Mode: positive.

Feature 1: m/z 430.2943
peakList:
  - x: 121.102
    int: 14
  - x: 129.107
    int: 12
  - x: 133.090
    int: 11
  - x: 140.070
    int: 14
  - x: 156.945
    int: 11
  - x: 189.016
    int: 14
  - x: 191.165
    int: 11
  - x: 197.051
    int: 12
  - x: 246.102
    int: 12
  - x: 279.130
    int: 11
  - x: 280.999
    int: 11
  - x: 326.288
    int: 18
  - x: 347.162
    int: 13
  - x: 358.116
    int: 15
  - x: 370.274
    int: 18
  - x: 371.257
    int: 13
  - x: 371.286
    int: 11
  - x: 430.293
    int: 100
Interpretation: Ion formula probably C26H40NO4+. This ion alone may not settle the call. Retention time: 279 s.

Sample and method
Source given for the study: Scleractinia
Acquired on: maXis
Preparation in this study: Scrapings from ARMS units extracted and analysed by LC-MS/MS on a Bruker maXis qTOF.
Material: ARMS unit scrapings
Setting: coral reef with pH gradient, Papua New Guinea
Method: maXis qTOF LC-MS
Project: Papua New Guinea pH gradient ARMS
Repository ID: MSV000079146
